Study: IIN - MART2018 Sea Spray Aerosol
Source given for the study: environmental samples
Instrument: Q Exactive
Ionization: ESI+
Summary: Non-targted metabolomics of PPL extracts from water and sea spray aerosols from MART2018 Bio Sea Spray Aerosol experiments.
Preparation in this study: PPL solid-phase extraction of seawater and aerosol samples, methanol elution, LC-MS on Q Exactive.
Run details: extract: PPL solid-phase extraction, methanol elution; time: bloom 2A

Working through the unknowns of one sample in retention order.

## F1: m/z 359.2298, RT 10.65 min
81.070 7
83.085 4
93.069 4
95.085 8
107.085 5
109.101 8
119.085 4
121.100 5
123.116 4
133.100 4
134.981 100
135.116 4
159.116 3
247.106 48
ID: Ion C17H37NaO4P+, likely [M+Na]+ of C17H37O4P; structure open. Confidence 0.85.
Peaks: 247.106 C9H21NaO4P+ (C8H16 lost) | 134.981 CH5NaO4P+ | 123.116 C9H15+ | 121.100 C9H13+ | 119.085 C9H11+ | 109.101 C8H13+ | 107.085 C8H11+ | 95.085 C7H11+ | 93.069 C7H9+ | 81.070 C6H9+
Chance of each structure for C17H37O4P [M+Na]+: dioctoxyphosphorylmethanol, CCCCCCCCOP(=O)(CO)OCCCCCCCC: 0.24 | methyl dioctyl phosphate, CCCCCCCCOP(=O)(OC)OCCCCCCCC: 0.03 | not listed: 0.73

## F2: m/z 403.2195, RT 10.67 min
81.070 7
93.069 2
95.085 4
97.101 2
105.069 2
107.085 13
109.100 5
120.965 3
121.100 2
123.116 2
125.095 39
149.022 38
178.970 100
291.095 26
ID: Ion formula probably C18H37NaO6P+. Confidence 0.69.
Peaks: 291.095 C10H21NaO6P+ (C8H16 lost) | 178.970 C2H5NaO6P+ | 125.095 C8H13O+ | 109.100 C8H13+ | 107.085 C8H11+ | 95.085 C7H11+ | 81.070 C6H9+
Chance of each structure for C18H37O6P [M+Na]+: 2-[bis(2-ethylhexoxy)phosphoryloxy]acetic acid, CCCCC(CC)COP(=O)(OCC(=O)O)OCC(CC)CCCC: 0.34 | not listed: 0.66

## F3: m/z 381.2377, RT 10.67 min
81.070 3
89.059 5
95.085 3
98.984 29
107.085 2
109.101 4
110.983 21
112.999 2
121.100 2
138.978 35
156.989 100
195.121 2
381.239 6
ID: Ion C18H38O6P+, likely [M+H]+ of C18H37O6P; structure open. Confidence 0.86.
Peaks: 381.239 C18H38O6P+ precursor | 156.989 C2H6O6P+ | 138.978 C2H4O5P+ | 110.983 CH4O4P+ | 98.984 H4O4P+ | 89.059 C4H9O2+
Chance of each structure for C18H37O6P [M+H]+: CCCCCCCCCCCCCCCCOC(=O)COP(=O)(O)O (in silico): 0.08 | 2-[hexadecoxy(hydroxy)phosphoryl]oxyacetic acid, CCCCCCCCCCCCCCCCOP(=O)(O)OCC(=O)O: 0.03 | not listed: 0.89

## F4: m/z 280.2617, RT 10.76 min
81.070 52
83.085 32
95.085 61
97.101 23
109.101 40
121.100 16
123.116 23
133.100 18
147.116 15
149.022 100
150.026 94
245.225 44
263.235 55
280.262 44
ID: The ion is C18H34NO+. Likely class: Fatty Acyls. Confidence 0.97.
Peaks: 280.262 C18H34NO+ precursor | 263.235 C18H31O+ (NH3 lost) | 245.225 C18H29+ (H2O + NH3 lost) | 147.116 C11H15+ (C7H19NO lost) | 133.100 C10H13+ (C8H21NO lost) | 123.116 C9H15+ (C9H19NO lost) | 121.100 C9H13+ (C9H21NO lost) | 109.101 C8H13+ (C10H21NO lost) | 97.101 C7H13+ (C11H21NO lost) | 95.085 C7H11+ (C11H23NO lost) | 83.085 C6H11+ (C12H23NO lost) | 81.070 C6H9+ (C12H25NO lost)

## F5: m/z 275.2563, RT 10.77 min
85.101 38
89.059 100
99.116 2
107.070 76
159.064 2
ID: [M+H]+ of C16H34O3; probably 2-(2-dodecoxyethoxy)ethanol, CCCCCCCCCCCCOCCOCCO or a near isomer. Likely class: Organooxygen compounds. Confidence 0.76.
Peaks: 107.070 C4H11O3+ (C12H24 lost) | 85.101 C6H13+ (C10H22O3 lost)
Chance of each structure for C16H34O3 [M+H]+: 2-(2-dodecoxyethoxy)ethanol, CCCCCCCCCCCCOCCOCCO: 0.76 | not listed: 0.24

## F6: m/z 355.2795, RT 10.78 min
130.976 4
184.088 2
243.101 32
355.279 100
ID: The ion is C19H40NaO4+. This ion alone may not settle the call.

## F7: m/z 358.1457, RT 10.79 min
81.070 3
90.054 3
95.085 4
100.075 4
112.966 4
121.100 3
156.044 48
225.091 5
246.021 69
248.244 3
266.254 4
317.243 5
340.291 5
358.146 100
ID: Ion formula probably C15H29NNaO3S2+. Confidence 0.70.
Peaks: 358.146 C15H29NNaO3S2+ precursor | 246.021 C7H13NNaO3S2+ (C8H16 lost) | 225.091 C10H18NaO2S+ (C5H11NOS lost) | 156.044 C5H11NNaOS+ | 121.100 C9H13+ | 112.966 C2H2NaO2S+ | 100.075 C5H10NO+ | 95.085 C7H11+ | 90.054 C3H8NO2+ | 81.070 C6H9+

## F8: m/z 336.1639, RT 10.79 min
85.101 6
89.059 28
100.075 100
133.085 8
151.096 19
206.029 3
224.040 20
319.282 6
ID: Fragments with one fitting formula: 151.096 C6H15O4+, 133.085 C6H13O3+, 100.075 C5H10NO+, 89.059 C4H9O2+, 85.101 C6H13+. Ranked ion formulas (unconfirmed): C14H26NO8+ 0.13; C15H30NO3S2+ 0.12.

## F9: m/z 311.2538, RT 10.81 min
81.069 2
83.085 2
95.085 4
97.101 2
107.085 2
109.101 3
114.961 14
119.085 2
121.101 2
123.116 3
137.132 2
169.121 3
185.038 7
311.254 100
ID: Fragments with one fitting formula: 109.101 C8H13+, 107.085 C8H11+, 97.101 C7H13+, 95.085 C7H11+, 83.085 C6H11+, 81.069 C6H9+.

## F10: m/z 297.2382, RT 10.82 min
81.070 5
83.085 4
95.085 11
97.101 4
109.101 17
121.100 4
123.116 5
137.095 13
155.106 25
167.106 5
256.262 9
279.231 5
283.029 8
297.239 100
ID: The ion is C16H34NaO3+. Likely class: Organooxygen compounds. This ion alone may not settle the call. Confidence 0.97.
Peaks: 297.239 C16H34NaO3+ precursor | 123.116 C9H15+ (C7H19NaO3 lost) | 121.100 C9H13+ (C7H21NaO3 lost) | 109.101 C8H13+ (C8H21NaO3 lost) | 97.101 C7H13+ | 95.085 C7H11+ | 83.085 C6H11+ | 81.070 C6H9+

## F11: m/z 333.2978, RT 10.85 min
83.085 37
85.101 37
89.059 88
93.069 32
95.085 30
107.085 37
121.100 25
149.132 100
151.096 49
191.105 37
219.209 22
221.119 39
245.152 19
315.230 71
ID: Ion formula probably C19H41O4+. Confidence 0.58.
Peaks: 219.209 C16H27+ (C3H14O4 lost) | 151.096 C6H15O4+ (C13H26 lost) | 149.132 C11H17+ (C8H24O4 lost) | 121.100 C9H13+ | 107.085 C8H11+ | 95.085 C7H11+ | 93.069 C7H9+ | 85.101 C6H13+ | 83.085 C6H11+
Chance of each structure for C19H40O4 [M+H]+: 2-[2-(2-tridecoxyethoxy)ethoxy]ethanol, CCCCCCCCCCCCCOCCOCCOCCO: 0.31 | 2-[2-[2-(11-methyldodecoxy)ethoxy]ethoxy]ethanol, CC(C)CCCCCCCCCCOCCOCCOCCO: 0.03 | not listed: 0.66

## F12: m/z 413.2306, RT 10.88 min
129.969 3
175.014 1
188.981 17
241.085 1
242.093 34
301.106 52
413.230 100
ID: Ion C20H38NaO5S+, likely [M+Na]+ of C20H38O5S; structure open. Confidence 0.73.
Peaks: 413.230 C20H38NaO5S+ precursor | 301.106 C12H22NaO5S+ (C8H16 lost) | 188.981 C4H6NaO5S+
Chance of each structure for C20H38O5S [M+Na]+: CCCCC(CC)COC(=O)CS(=O)CC(=O)OCC(CC)CCCC (in silico): 0.11 | not listed: 0.89

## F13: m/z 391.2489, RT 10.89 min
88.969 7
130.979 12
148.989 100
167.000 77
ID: Ion C20H39O5S+, likely [M+H]+ of C20H38O5S; structure open. Confidence 0.88.
Peaks: 167.000 C4H7O5S+ | 148.989 C4H5O4S+ | 130.979 C4H3O3S+ | 88.969 C2HO2S+
Chance of each structure for C20H38O5S [M+H]+: CCCCC(CC)COC(=O)CS(=O)CC(=O)OCC(CC)CCCC (in silico): 0.13 | bis(2-ethylhexyl) 2-hydroxysulfanylbutanedioate, CCCCC(CC)COC(=O)CC(SO)C(=O)OCC(CC)CCCC: 0.04 | not listed: 0.83

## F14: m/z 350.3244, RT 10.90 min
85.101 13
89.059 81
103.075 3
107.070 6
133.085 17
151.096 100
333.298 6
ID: [M+NH4]+ of C19H40O4; a weak lead is 2-[2-(2-tridecoxyethoxy)ethoxy]ethanol, CCCCCCCCCCCCCOCCOCCOCCO or something close to it. Likely class: Organooxygen compounds. Confidence 0.56.
Peaks: 333.298 C19H41O4+ (NH3 lost) | 151.096 C6H15O4+ (C13H29N lost) | 107.070 C4H11O3+ | 85.101 C6H13+
Chance of each structure for C19H40O4 [M+NH4]+: 2-[2-(2-tridecoxyethoxy)ethoxy]ethanol, CCCCCCCCCCCCCOCCOCCOCCO: 0.56 | 2-[2-[2-(11-methyldodecoxy)ethoxy]ethoxy]ethanol, CC(C)CCCCCCCCCCOCCOCCOCCO: 0.07 | not listed: 0.37

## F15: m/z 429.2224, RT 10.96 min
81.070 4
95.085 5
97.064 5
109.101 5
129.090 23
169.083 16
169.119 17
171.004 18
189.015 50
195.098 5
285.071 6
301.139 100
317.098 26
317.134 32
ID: Ion C23H34NaO6+, likely [M+Na]+ of C23H34O6; structure open. Confidence 0.76.
Peaks: 317.134 C16H22NaO5+ (C7H12O lost) | 317.098 C15H18NaO6+ (C8H16 lost) | 301.139 C16H22NaO4+ (C7H12O2 lost) | 285.071 C14H14NaO5+ (C9H20O lost) | 195.098 C9H16NaO3+ | 189.015 C8H6NaO4+ | 169.119 C8H18NaO2+ | 169.083 C7H14NaO3+ | 129.090 C7H13O2+ | 109.101 C8H13+ | 97.064 C6H9O+ | 95.085 C7H11+ | 81.070 C6H9+
Chance of each structure for C23H34O6 [M+Na]+: CCCCCCCCOC(=O)c1ccccc1C(=O)OCC1(CC)COCOC1: 0.10 | not listed: 0.90

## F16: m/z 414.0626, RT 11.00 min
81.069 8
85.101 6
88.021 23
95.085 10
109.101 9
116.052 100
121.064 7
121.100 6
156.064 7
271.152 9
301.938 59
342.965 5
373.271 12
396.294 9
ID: Fragments with one fitting formula: 156.064 C7H10NO3+, 121.100 C9H13+, 121.064 C8H9O+, 109.101 C8H13+, 95.085 C7H11+, 85.101 C6H13+, 81.069 C6H9+.

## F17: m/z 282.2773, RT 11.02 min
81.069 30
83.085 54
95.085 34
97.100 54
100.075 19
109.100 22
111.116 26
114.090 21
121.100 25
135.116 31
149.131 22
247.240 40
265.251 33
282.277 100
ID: Tentatively the lipid FA 18:1 amide (C18H35NO, [M+H]+). Confidence 0.52.
Peaks: 282.277 C18H36NO+ precursor | 265.251 C18H33O+ (NH3 lost) | 247.240 C18H31+ (H2O + NH3 lost) | 149.131 C11H17+ (C7H19NO lost) | 135.116 C10H15+ (C8H21NO lost) | 121.100 C9H13+ (C9H23NO lost) | 114.090 C6H12NO+ (C12H24 lost) | 111.116 C8H15+ (C10H21NO lost) | 109.100 C8H13+ (C10H23NO lost) | 100.075 C5H10NO+ (C13H26 lost) | 97.100 C7H13+ (C11H23NO lost) | 95.085 C7H11+ (C11H25NO lost) | 83.085 C6H11+ (C12H25NO lost) | 81.069 C6H9+

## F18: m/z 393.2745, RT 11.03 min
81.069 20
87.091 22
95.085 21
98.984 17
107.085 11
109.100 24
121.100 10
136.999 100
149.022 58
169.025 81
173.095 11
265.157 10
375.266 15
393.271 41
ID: Fragments with one fitting formula: 121.100 C9H13+, 109.100 C8H13+, 107.085 C8H11+, 95.085 C7H11+, 87.091 C4H11N2+, 81.069 C6H9+. Ranked ion formulas (unconfirmed): C20H42O5P+ 0.15.

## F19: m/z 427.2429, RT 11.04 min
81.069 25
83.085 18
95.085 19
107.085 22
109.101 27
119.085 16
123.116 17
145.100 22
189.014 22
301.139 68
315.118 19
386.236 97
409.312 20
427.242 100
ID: Ion C24H36NaO5+, likely [M+Na]+ of C24H36O5; structure open. Likely class: Benzene and substituted derivatives. This scan alone may not settle the call. Confidence 0.90.
Peaks: 427.242 C24H36NaO5+ precursor | 315.118 C16H20NaO5+ (C8H16 lost) | 301.139 C16H22NaO4+ (C8H14O lost) | 189.014 C8H6NaO4+ | 145.100 C11H13+ | 123.116 C9H15+ | 119.085 C9H11+ | 109.101 C8H13+ | 107.085 C8H11+ | 95.085 C7H11+ | 83.085 C6H11+ | 81.069 C6H9+
Chance of each structure for C24H36O5 [M+Na]+: CCCCC(CC)COC(=O)c1ccccc1C(=O)OCC(CC)CCC(C)=O (in silico): 0.07 | 2-O-octanoyl 1-O-octyl benzene-1,2-dicarboxylate, CCCCCCCCOC(=O)c1ccccc1C(=O)OC(=O)CCCCCCC: 0.04 | not listed: 0.89

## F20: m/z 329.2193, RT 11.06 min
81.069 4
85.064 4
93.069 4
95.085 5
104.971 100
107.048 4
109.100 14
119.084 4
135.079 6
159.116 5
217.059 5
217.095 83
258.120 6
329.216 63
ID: Fragments with one fitting formula: 135.079 C9H11O+, 109.100 C8H13+, 95.085 C7H11+.

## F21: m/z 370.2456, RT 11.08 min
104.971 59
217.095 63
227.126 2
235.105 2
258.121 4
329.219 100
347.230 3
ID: Ion formula probably C18H38NNaO3P+. Confidence 0.68.
Peaks: 329.219 C16H35NaO3P+ (C2H3N lost) | 258.121 C10H22NNaO3P+ (C8H16 lost) | 217.095 C8H19NaO3P+ (C10H19N lost) | 104.971 H3NaO3P+

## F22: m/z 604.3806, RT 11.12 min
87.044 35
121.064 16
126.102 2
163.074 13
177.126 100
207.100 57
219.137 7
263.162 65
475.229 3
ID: Likely Cc1cc(CCC(=O)OCCOCCOCCOC(=O)CCc2cc(C)c(O)c(C(C)(C)C)c2)cc(C(C)(C)C)c1O (C34H50O8, [M+NH4]+). Likely class: Benzene and substituted derivatives. Confidence 0.85.
Peaks: 263.162 C16H23O3+ | 219.137 C14H19O2+ | 207.100 C12H15O3+ | 177.126 C12H17O+ | 163.074 C10H11O2+ | 121.064 C8H9O+ | 87.044 C4H7O2+
Chance of each structure for C34H50O8 [M+NH4]+: Cc1cc(CCC(=O)OCCOCCOCCOC(=O)CCc2cc(C)c(O)c(C(C)(C)C)c2)cc(C(C)(C)C)c1O: 0.85 | not listed: 0.15

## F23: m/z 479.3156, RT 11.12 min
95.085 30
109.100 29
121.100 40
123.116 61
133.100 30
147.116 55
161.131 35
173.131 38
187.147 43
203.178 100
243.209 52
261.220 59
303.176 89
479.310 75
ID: Ranked ion formulas (unconfirmed): C28H47O4S+ 0.77. Assuming C28H47O4S+: fragment formulas: 303.176 C19H27OS+, 261.220 C18H29O+, 243.209 C18H27+, 203.178 C15H23+, 187.147 C14H19+, 173.131 C13H17+, 161.131 C12H17+, 147.116 C11H15+, 133.100 C10H13+, 123.116 C9H15+, 121.100 C9H13+, 109.100 C8H13+, 95.085 C7H11+.

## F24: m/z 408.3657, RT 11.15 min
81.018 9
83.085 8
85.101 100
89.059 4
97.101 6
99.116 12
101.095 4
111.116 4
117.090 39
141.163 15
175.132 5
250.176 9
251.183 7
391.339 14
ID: Ion formula probably C22H50NO5+. Confidence 0.64.
Peaks: 391.339 C22H47O5+ (NH3 lost) | 251.183 C12H27O5+ (C10H23N lost) | 175.132 C9H19O3+ | 141.163 C10H21+ | 117.090 C6H13O2+ | 111.116 C8H15+ | 99.116 C7H15+ | 97.101 C7H13+ | 85.101 C6H13+ | 83.085 C6H11+ | 81.018 CH5O4+
Chance of each structure for C22H46O5 [M+NH4]+: CCCCCCCCCCOCC(C)OCC(C)OCC(C)OCC(C)O: 0.14 | not listed: 0.86

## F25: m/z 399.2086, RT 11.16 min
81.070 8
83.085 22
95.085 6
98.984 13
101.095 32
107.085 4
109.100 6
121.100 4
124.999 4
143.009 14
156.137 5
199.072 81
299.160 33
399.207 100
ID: Fragments with one fitting formula: 156.137 C9H18NO+, 121.100 C9H13+, 109.100 C8H13+, 107.085 C8H11+, 101.095 C6H13O+, 95.085 C7H11+, 83.085 C6H11+, 81.070 C6H9+.

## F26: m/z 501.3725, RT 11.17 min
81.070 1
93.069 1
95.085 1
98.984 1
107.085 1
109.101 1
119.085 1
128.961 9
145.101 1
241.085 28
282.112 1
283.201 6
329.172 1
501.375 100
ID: Ion formula probably C26H54NaO7+. This ion alone may not settle the call.

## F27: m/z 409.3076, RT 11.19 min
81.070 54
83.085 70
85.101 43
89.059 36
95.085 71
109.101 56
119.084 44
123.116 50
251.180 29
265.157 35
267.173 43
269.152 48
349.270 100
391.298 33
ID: The ion is C28H41O2+. This scan alone may not settle the call. Confidence 0.97.
Peaks: 391.298 C28H39O+ (H2O lost) | 269.152 C18H21O2+ (C10H20 lost) | 267.173 C19H23O+ (C9H18O lost) | 265.157 C19H21O+ (C9H20O lost) | 123.116 C9H15+ | 119.084 C9H11+ | 109.101 C8H13+ | 95.085 C7H11+ | 85.101 C6H13+ | 83.085 C6H11+ | 81.070 C6H9+

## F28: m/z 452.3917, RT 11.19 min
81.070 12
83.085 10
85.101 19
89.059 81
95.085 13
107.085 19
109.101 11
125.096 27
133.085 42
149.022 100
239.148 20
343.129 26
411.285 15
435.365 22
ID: Ion C24H54NO6+, likely [M+NH4]+ of C24H50O6; structure open. Confidence 0.70.
Peaks: 435.365 C24H51O6+ (NH3 lost) | 239.148 C10H23O6+ | 125.096 C8H13O+ | 109.101 C8H13+ | 107.085 C8H11+ | 95.085 C7H11+ | 85.101 C6H13+ | 83.085 C6H11+ | 81.070 C6H9+
Chance of each structure for C24H50O6 [M+NH4]+: CCCCCCCCCCCCCCOCCOCCOCCOCCOCCO: 0.33 | not listed: 0.67

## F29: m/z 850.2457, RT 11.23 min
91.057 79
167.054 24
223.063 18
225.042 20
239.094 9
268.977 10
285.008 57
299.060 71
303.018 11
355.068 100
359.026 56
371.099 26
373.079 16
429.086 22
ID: Reads as siloxane background ion. Confidence 0.95.
